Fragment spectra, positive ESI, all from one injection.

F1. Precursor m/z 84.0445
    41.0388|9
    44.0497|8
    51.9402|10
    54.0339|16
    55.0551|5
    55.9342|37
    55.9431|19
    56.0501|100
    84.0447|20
Ion formula probably C4H6NO+. This spectrum alone may not be enough to confirm it.
Fragment ions: 41.0388 C3H5+ (HNCO lost) | 54.0339 C3H4N+ (CH2O lost) | 56.0501 C3H6N+ (CO lost) | 84.0447 C4H6NO+ precursor

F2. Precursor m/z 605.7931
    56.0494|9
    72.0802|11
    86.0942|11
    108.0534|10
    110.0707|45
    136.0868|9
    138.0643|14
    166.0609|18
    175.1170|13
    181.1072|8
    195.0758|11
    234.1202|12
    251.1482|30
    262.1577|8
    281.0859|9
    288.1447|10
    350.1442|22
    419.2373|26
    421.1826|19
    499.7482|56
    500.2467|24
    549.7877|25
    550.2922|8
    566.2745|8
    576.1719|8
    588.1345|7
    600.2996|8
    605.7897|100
Fragments with one fitting formula: 136.0868 C7H10N3+, 110.0707 C5H8N3+, 72.0802 C4H10N+, 56.0494 C3H6N+. Commonly read as 110.0707 (histidine immonium), though other structures fit.

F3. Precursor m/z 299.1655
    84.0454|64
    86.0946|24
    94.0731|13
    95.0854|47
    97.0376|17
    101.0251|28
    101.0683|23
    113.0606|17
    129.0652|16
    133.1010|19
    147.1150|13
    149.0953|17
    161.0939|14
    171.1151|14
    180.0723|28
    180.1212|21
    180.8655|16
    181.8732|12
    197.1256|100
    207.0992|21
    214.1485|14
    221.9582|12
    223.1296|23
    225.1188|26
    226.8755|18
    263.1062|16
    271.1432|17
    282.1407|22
Fragments with one fitting formula: 133.1010 C10H13+, 95.0854 C7H11+.

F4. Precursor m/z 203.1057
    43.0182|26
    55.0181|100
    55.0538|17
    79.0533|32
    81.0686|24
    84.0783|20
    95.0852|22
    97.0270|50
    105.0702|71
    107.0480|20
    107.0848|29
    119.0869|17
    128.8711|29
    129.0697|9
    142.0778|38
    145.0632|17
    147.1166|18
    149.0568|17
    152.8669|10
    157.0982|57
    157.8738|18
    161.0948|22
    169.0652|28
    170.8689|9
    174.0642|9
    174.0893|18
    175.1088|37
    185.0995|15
Mass differences fit C2H2O to 161.0948. Fragments with one fitting formula: 147.1166 C11H15+, 129.0697 C10H9+, 105.0702 C8H9+, 95.0852 C7H11+, 55.0538 C4H7+, 55.0181 C3H3O+, 43.0182 C2H3O+.

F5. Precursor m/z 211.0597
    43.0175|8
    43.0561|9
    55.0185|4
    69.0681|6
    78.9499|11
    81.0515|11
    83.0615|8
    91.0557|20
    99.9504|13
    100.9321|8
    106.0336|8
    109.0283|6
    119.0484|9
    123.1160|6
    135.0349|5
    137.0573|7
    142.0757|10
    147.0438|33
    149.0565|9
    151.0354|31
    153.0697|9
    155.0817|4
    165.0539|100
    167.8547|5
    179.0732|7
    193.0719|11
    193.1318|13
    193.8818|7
Likely formula C10H10O5 ([M+H]+, ion C10H11O5+).
Fragment ions: 43.0175 C2H3O+ | 55.0185 C3H3O+ | 109.0283 C6H5O2+ | 119.0484 C8H7O+ (C2H4O4 lost) | 147.0438 C9H7O2+ (CH2O2 + H2O lost) | 165.0539 C9H9O3+ (CH2O2 lost)
Chance of each structure for C10H10O5 [M+H]+: 3,4-dihydro-4,5,8-trihydroxy-3-methylisocoumarin, CC1OC(=O)c2c(O)ccc(O)c2C1O: 0.24 | something else: 0.76

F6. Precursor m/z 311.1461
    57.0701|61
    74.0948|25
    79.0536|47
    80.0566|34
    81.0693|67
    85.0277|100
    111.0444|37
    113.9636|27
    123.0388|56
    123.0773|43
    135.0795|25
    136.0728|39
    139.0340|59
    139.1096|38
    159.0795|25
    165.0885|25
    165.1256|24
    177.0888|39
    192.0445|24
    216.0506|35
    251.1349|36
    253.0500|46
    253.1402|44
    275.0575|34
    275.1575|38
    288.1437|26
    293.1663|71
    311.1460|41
Mass differences fit C6H10O4 to 165.0885. Fragments with one fitting formula: 81.0693 C6H9+, 57.0701 C4H9+.

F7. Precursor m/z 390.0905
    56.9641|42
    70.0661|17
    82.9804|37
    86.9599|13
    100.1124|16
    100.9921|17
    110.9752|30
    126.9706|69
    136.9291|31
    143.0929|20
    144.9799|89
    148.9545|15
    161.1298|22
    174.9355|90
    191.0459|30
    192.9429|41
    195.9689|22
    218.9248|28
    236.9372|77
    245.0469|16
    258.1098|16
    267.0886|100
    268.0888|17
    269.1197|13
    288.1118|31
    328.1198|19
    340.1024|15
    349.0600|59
Fragments with one fitting formula: 143.0929 C5H11N4O+, 100.1124 C6H14N+.

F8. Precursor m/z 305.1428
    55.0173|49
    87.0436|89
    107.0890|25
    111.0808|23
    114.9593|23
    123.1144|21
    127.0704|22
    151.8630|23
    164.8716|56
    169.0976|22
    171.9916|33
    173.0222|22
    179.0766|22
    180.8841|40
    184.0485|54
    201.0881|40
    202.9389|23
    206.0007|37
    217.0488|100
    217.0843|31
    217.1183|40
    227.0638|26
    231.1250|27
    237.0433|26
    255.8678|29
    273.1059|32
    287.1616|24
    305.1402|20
Fragments with one fitting formula: 87.0436 C4H7O2+, 55.0173 C3H3O+.

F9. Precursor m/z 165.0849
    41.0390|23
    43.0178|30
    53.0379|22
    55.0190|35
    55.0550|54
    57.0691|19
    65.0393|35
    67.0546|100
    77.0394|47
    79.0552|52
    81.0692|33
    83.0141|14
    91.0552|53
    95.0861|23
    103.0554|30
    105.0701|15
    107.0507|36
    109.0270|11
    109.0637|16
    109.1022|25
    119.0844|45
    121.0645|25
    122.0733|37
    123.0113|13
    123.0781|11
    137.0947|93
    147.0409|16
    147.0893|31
Unassigned.

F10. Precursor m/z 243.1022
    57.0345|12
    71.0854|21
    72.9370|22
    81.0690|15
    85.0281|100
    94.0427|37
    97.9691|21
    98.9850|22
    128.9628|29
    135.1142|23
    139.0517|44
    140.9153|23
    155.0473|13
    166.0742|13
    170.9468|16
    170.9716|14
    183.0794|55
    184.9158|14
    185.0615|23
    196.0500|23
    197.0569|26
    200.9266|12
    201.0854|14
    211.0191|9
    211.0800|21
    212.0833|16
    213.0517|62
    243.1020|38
Fragments with one fitting formula: 85.0281 C4H5O2+, 71.0854 C5H11+.

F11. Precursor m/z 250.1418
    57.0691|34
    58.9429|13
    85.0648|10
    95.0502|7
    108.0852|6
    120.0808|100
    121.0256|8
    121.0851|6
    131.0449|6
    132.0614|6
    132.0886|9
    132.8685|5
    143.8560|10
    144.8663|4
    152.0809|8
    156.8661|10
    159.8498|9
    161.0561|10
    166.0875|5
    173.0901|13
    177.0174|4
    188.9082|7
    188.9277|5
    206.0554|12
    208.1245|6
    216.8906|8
Fragments with one fitting formula: 85.0648 C5H9O+.

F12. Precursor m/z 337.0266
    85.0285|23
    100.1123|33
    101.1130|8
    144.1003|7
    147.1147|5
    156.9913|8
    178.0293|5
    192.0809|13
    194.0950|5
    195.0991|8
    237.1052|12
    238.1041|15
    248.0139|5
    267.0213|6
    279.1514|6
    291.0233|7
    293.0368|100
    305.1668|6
Mass differences fit CO2 to 293.0368. Fragments with one fitting formula: 100.1123 C6H14N+, 85.0285 C4H5O2+.

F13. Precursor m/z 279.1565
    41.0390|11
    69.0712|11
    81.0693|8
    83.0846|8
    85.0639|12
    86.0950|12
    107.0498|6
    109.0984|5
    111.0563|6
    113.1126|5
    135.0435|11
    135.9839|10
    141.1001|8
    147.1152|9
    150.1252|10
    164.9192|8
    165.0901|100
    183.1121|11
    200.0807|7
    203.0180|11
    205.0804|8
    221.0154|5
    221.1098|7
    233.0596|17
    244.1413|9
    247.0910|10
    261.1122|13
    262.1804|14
Fragments with one fitting formula: 81.0693 C6H9+, 41.0390 C3H5+.

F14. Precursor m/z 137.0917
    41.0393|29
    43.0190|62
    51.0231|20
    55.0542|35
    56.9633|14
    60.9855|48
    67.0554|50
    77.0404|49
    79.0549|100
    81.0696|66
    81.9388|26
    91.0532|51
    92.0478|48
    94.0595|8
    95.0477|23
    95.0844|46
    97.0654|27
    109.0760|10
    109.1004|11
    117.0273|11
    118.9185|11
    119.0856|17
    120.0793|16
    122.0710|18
Fragments with one fitting formula: 55.0542 C4H7+.

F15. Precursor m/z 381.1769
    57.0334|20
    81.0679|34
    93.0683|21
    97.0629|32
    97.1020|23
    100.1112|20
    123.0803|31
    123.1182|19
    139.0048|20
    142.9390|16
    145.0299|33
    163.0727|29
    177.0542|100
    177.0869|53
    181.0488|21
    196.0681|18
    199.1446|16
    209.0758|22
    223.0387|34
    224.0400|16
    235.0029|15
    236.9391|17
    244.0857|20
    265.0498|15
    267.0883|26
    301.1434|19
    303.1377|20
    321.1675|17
Fragments with one fitting formula: 123.0803 C8H11O+, 57.0334 C3H5O+.

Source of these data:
Organism or sample type: Homo sapiens
Instrument: 6545 Q-TOF LC/MS
Project: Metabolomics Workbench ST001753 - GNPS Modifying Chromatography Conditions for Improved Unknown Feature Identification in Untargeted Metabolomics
